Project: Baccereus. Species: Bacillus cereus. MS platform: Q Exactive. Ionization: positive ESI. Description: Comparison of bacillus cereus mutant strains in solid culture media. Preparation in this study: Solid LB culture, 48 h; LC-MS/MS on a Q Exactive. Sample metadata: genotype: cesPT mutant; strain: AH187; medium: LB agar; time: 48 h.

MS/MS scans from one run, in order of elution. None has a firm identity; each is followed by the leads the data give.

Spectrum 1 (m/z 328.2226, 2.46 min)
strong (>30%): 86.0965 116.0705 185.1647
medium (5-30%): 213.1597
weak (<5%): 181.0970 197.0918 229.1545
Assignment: Tentatively Leu-Val-Pro, CC(C)CC(N)C(=O)NC(C(=O)N1CCCC1C(=O)O)C(C)C or a related isomer (C16H29N3O4, [M+H]+). Likely class: Carboxylic acids and derivatives. Estimated probability 0.52.
Peaks:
- 213.1597: C11H21N2O2+ (C5H9NO2 lost)
- 185.1647: C10H21N2O+ (C6H9NO3 lost)
- 116.0705: C5H10NO2+
- 86.0965: C5H12N+
Ranked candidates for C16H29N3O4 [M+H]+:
- Ile-Val-Pro, CCC(C)C(N)C(=O)NC(C(=O)N1CCCC1C(=O)O)C(C)C: 0.10
- Val-Ile-Pro, CCC(C)C(NC(=O)C(N)C(C)C)C(=O)N1CCCC1C(=O)O: 0.08
- Leu-Val-Pro, CC(C)CC(N)C(=O)NC(C(=O)N1CCCC1C(=O)O)C(C)C: 0.06
- Val-Leu-Pro, CC(C)CC(NC(=O)C(N)C(C)C)C(=O)N1CCCC1C(=O)O: 0.04
- other: 0.72

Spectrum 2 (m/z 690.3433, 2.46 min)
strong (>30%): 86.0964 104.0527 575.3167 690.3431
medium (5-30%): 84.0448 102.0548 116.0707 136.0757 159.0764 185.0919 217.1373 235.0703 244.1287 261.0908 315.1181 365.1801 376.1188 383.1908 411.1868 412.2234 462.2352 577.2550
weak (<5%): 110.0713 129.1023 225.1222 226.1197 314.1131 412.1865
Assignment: Ion C30H49N7NaO10+, likely [M+Na]+ of C30H49N7O10; structure open. This scan alone may not settle the call. Estimated probability 0.88.
Peaks:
- 690.3431: C30H49N7NaO10+ precursor
- 412.2234: C23H30N3O4+
- 412.1865: C22H26N3O5+
- 226.1197: C13H17NNaO+
- 225.1222: C11H17N2O3+
- 185.0919: C8H13N2O3+
- 159.0764: C6H11N2O3+
- 136.0757: C8H10NO+
- 129.1023: C6H13N2O+
- 116.0707: C5H10NO2+
- 110.0713: C5H8N3+
- 102.0548: C4H8NO2+
- 86.0964: C5H12N+
- 84.0448: C4H6NO+

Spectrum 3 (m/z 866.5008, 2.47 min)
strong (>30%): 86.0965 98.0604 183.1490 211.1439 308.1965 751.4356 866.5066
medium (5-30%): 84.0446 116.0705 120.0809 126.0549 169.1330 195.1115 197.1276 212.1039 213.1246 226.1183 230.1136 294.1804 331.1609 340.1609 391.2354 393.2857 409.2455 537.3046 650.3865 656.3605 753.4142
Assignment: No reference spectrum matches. No confident formula. By mass alone: 126.0549 C6H8NO2+, 120.0809 C8H10N+, 116.0705 C5H10NO2+, 98.0604 C5H8NO+, 86.0965 C5H12N+, 84.0446 C4H6NO+. Often a marker: 86.0965 (leucine or isoleucine immonium); isomers are possible.

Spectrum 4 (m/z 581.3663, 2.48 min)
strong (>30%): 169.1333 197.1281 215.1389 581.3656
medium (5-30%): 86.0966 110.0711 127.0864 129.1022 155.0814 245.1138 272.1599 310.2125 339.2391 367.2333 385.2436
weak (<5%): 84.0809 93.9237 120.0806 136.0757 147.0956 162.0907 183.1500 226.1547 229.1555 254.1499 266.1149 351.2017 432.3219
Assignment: Tentatively CC(C)CC(NC(=O)C(NC(=O)C1CCCN1)C(C)C)C(=O)NCC(=O)N1CCCC1C(=O)NC(C(=O)O)C(C)C or a related isomer (C28H48N6O7, [M+H]+). Likely class: Polypeptides. Estimated probability 0.51.
Peaks:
- 581.3656: C28H49N6O7+ precursor
- 385.2436: C18H33N4O5+ (C10H16N2O2 lost)
- 367.2333: C18H31N4O4+
- 310.2125: C16H28N3O3+
- 272.1599: C12H22N3O4+
- 215.1389: C10H19N2O3+
- 197.1281: C10H17N2O2+
- 169.1333: C9H17N2O+
- 155.0814: C7H11N2O2+
- 129.1022: C6H13N2O+
- 127.0864: C6H11N2O+
- 110.0711: C5H8N3+
- 86.0966: C5H12N+
Ranked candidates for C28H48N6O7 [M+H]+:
- CC(C)CC(NC(=O)C(NC(=O)C1CCCN1)C(C)C)C(=O)NCC(=O)N1CCCC1C(=O)NC(C(=O)O)C(C)C: 0.42
- other: 0.58

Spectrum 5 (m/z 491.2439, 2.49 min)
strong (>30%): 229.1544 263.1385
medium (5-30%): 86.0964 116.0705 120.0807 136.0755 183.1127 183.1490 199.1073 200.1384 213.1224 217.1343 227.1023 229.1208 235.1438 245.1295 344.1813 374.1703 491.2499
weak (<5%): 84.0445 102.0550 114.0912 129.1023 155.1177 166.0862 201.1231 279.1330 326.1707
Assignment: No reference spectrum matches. No confident formula. By mass alone: 136.0755 C8H10NO+, 120.0807 C8H10N+, 116.0705 C5H10NO2+, 86.0964 C5H12N+. Often a marker: 136.0755 (tyrosine immonium), 120.0807 (phenylalanine immonium), 86.0964 (leucine or isoleucine immonium); isomers are possible.

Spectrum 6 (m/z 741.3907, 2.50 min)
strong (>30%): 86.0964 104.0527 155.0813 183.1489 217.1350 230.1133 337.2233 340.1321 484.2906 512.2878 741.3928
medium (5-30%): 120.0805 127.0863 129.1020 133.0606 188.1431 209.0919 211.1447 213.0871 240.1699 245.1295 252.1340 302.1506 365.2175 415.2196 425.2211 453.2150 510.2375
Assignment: Ion formula probably C36H53N8O9+. Estimated probability 0.55.
Peaks:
- 741.3928: C36H53N8O9+ precursor
- 425.2211: C28H29N2O2+
- 340.1321: C23H18NO2+
- 302.1506: C16H20N3O3+
- 252.1340: C12H18N3O3+
- 240.1699: C12H22N3O2+
- 230.1133: C9H16N3O4+
- 211.1447: C11H19N2O2+
- 209.0919: C10H13N2O3+
- 188.1431: C13H18N+
- 183.1489: C10H19N2O+
- 155.0813: C7H11N2O2+
- 133.0606: C4H9N2O3+
- 129.1020: C6H13N2O+
- 127.0863: C6H11N2O+
- 120.0805: C8H10N+
- 86.0964: C5H12N+
Ranked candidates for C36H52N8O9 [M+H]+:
- CCC(C)C(NC(=O)C1CCCN1C(=O)CNC(=O)C1CCCN1C(=O)C(N)Cc1ccccc1)C(=O)N1CCCC1C(=O)NC(CC(N)=O)C(=O)O: 0.30
- other: 0.70

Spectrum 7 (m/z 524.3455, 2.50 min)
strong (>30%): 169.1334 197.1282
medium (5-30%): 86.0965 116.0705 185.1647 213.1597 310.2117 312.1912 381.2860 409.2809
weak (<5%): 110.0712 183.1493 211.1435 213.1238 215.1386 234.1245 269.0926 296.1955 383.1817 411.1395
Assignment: Tentatively CC(C)CC(NC(=O)C(N)C(C)C)C(=O)N1CCCC1C(=O)NC(C(=O)N1CCCC1C(=O)O)C(C)C or a related isomer (C26H45N5O6, [M+H]+). Likely class: Polypeptides. Estimated probability 0.59.
Peaks:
- 409.2809: C21H37N4O4+ (C5H9NO2 lost)
- 381.2860: C20H37N4O3+ (C6H9NO3 lost)
- 312.1912: C15H26N3O4+
- 310.2117: C16H28N3O3+
- 213.1597: C11H21N2O2+
- 197.1282: C10H17N2O2+
- 185.1647: C10H21N2O+
- 169.1334: C9H17N2O+
- 116.0705: C5H10NO2+
- 86.0965: C5H12N+
Ranked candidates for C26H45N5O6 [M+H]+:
- CC(C)CC(NC(=O)C(N)C(C)C)C(=O)N1CCCC1C(=O)NC(C(=O)N1CCCC1C(=O)O)C(C)C: 0.59
- CCC(C)C(NC(=O)C(N)C(C)C)C(=O)N1CCCC1C(=O)NC(C(=O)N1CCCC1C(=O)O)C(C)C (in silico): 0.03
- other: 0.38

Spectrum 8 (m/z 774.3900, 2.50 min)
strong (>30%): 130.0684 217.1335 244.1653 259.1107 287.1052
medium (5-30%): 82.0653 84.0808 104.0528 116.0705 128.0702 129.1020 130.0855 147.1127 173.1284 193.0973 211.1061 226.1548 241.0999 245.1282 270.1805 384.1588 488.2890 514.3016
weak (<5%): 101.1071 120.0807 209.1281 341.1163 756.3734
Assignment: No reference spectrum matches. No confident formula. By mass alone: 173.1284 C8H17N2O2+, 147.1127 C6H15N2O2+, 129.1020 C6H13N2O+, 116.0705 C5H10NO2+, 84.0808 C5H10N+, 82.0653 C5H8N+. Often a marker: 84.0808 (lysine or pipecolate immonium); isomers are possible.
